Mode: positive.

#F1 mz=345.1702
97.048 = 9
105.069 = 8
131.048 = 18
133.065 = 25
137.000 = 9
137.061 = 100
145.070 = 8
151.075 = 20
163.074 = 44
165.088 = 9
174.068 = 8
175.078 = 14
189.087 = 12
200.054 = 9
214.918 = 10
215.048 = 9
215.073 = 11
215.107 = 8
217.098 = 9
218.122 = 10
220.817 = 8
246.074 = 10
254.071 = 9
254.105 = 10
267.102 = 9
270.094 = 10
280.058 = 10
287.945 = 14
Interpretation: Composition C20H25O5+; not identified further. RT 3.1 min.

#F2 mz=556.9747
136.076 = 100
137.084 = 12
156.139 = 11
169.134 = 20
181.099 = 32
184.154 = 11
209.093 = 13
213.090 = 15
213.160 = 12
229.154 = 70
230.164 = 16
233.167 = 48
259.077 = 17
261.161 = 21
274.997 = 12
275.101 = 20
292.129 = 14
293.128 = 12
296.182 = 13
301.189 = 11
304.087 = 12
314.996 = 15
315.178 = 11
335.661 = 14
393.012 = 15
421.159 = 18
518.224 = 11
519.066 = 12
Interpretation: Fragments with one fitting formula: 156.139 C9H18NO+. No formula scored well. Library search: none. RT 3.0 min.

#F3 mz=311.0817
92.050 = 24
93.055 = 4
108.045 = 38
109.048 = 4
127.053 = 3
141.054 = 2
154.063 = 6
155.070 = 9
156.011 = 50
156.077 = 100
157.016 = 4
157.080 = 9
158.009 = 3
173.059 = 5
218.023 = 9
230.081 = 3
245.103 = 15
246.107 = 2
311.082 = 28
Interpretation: Likely Sulfadimethoxine, COc1cc(NS(=O)(=O)c2ccc(N)cc2)nc(OC)n1 (C12H14N4O4S, [M+H]+). Class: Benzene and substituted derivatives. Confidence 0.79. RT 3.4 min.
Ranked candidates for C12H14N4O4S [M+H]+: Sulfadimethoxine, COc1cc(NS(=O)(=O)c2ccc(N)cc2)nc(OC)n1: 79%; sulphamoprine, COc1cc(OC)nc(NS(=O)(=O)c2ccc(N)cc2)n1: 9%; Sulfadoxine, COc1ncnc(NS(=O)(=O)c2ccc(N)cc2)c1OC: 5%; none of these: 7%
Peak formulas, by exact mass: m/z 92.050 C6H6N+; m/z 108.045 C6H6NO+; m/z 155.070 C8H11O3+ loss of C4H4N4OS; m/z 156.011 C6H6NO2S+ loss of C6H9N3O2; m/z 156.077 C6H10N3O2+ loss of C6H5NO2S; m/z 218.023 C6H8N3O4S+ loss of C6H7N; m/z 245.103 C12H13N4O2+ loss of H2O2S; m/z 311.082 C12H15N4O4S+ precursor

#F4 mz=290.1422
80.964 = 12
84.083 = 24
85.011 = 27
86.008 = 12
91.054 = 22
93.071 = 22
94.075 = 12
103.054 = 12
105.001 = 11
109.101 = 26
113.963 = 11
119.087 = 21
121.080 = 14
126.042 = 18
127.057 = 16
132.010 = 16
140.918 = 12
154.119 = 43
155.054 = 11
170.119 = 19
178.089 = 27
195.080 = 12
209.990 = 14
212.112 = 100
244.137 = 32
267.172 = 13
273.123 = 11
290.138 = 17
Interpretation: Ion formula probably C13H24NO4S+. Confidence 0.53. RT 3.1 min.
Peak formulas, by exact mass: m/z 80.964 HO3S+; m/z 85.011 C4H5S+; m/z 91.054 C7H7+ loss of C6H17NO4S; m/z 93.071 C7H9+ loss of C6H15NO4S; m/z 103.054 C8H7+ loss of C5H17NO4S; m/z 105.001 C3H5O2S+ loss of C10H19NO2; m/z 109.101 C8H13+ loss of C5H11NO4S; m/z 119.087 C9H11+ loss of C4H13NO4S; m/z 170.119 C9H16NO2+ loss of C4H8O2S; m/z 212.112 C11H18NOS+ loss of C2H6O3; m/z 244.137 C12H22NO2S+ loss of CH2O2

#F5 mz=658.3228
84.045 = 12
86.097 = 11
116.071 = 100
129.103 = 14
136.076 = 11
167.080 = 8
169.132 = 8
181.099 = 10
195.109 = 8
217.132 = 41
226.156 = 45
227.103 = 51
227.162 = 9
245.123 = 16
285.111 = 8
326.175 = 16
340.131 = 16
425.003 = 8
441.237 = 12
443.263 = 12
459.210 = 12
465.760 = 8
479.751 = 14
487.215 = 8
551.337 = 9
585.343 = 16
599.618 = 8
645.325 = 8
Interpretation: Fragments with one fitting formula: 129.103 C6H13N2O+, 116.071 C5H10NO2+, 86.097 C5H12N+, 84.045 C4H6NO+. No formula scored well. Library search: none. RT 3.0 min.

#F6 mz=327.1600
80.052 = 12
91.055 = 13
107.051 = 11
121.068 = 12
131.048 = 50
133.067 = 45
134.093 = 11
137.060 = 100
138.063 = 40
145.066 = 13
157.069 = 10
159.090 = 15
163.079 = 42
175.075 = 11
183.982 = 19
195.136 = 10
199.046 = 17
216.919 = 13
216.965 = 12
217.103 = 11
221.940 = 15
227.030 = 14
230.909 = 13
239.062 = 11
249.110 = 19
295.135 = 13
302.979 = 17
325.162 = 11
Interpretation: Composition C20H23O4+; not identified further. Some main peaks are unassigned, so the spectrum may be mixed. RT 3.1 min.

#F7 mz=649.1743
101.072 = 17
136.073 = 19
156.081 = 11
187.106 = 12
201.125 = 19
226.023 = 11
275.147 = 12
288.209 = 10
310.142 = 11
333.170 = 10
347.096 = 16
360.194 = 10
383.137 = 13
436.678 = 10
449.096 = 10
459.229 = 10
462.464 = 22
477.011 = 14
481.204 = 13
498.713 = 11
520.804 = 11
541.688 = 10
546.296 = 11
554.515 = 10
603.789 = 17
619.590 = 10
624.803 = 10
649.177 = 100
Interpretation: Composition C28H34NaO16+; not identified further. Another ion of the same compound would help confirm this. RT 2.9 min.

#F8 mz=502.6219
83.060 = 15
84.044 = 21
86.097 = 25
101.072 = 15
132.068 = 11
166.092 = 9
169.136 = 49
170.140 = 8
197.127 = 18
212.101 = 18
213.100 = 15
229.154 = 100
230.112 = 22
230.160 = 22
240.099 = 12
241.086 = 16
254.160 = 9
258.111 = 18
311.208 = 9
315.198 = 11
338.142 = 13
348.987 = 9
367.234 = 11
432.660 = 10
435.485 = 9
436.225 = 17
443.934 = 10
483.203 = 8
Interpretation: Fragments with one fitting formula: 101.072 C4H9N2O+, 86.097 C5H12N+, 84.044 C4H6NO+. Possible markers: 86.097 (leucine or isoleucine immonium), 84.044 (glutamate or glutamine fragment). No formula scored well. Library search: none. RT 3.0 min.

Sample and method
Species: Bacteroides dorei
MS platform: maXis
Strain: Bacteroides dorei CL02T00C15
Extract: methanol
Time: 72 h anaerobic incubation
Material: bacterial culture
Medium: fecal culture medium with bile salts
Method: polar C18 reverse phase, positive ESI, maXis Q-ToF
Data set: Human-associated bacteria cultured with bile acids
